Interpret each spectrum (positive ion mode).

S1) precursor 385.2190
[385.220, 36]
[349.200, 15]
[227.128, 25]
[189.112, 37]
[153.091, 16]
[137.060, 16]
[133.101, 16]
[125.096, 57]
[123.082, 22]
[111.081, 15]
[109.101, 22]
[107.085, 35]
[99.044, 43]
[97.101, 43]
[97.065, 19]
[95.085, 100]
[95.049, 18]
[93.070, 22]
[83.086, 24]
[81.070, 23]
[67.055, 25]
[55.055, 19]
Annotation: Best ion formula, uncertain: C20H33O7+. This ion alone may not settle the call. Confidence 0.84. Elutes at 3.9 min.
Peaks: 385.220 C20H33O7+ precursor; 349.200 C20H29O5+ (loss of 2 H2O); 227.128 C12H19O4+ (loss of C8H14O3); 189.112 C9H17O4+ (loss of C11H16O3); 153.091 C9H13O2+; 137.060 C8H9O2+; 133.101 C10H13+; 111.081 C7H11O+; 109.101 C8H13+; 107.085 C8H11+; 99.044 C5H7O2+; 97.101 C7H13+; 97.065 C6H9O+; 95.085 C7H11+; 95.049 C6H7O+; 93.070 C7H9+; 83.086 C6H11+; 81.070 C6H9+; 67.055 C5H7+; 55.055 C4H7+

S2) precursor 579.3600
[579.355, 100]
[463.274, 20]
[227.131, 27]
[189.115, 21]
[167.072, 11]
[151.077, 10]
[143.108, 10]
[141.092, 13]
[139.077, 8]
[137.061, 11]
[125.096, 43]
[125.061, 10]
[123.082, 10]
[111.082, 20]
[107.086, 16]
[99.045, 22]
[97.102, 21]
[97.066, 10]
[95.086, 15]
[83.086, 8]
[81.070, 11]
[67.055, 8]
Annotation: Low-mass fragments fit 143.108 C8H15O2+, 141.092 C8H13O2+, 125.061 C7H9O2+, 111.082 C7H11O+, 107.086 C8H11+, 99.045 C5H7O2+, 97.102 C7H13+, 97.066 C6H9O+, 95.086 C7H11+, 83.086 C6H11+, 81.070 C6H9+, 67.055 C5H7+. No formula scored well. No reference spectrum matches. Elutes at 3.9 min.

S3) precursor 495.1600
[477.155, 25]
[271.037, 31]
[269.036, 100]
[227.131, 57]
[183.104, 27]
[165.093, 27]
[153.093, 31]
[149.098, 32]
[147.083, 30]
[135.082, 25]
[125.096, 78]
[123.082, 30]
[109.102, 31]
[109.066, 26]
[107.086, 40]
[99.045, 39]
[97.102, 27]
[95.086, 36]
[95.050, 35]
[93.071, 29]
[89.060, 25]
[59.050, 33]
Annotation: Low-mass fragments fit 109.102 C8H13+, 109.066 C7H9O+, 107.086 C8H11+, 99.045 C5H7O2+, 97.102 C7H13+, 95.086 C7H11+, 95.050 C6H7O+, 93.071 C7H9+, 89.060 C4H9O2+, 59.050 C3H7O+. Commonly read as 89.060 (polyethylene glycol unit), though other structures fit. No formula scored well. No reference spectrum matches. Elutes at 3.9 min.

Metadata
Organism: Homo sapiens
Instrument: Q Exactive
Study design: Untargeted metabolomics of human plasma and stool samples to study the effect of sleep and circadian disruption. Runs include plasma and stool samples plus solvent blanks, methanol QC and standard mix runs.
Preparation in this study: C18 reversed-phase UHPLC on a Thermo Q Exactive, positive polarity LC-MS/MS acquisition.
Method: C18 RP-UHPLC, positive mode, Q Exactive
Material: feces
Dataset: ONR HumanStudy
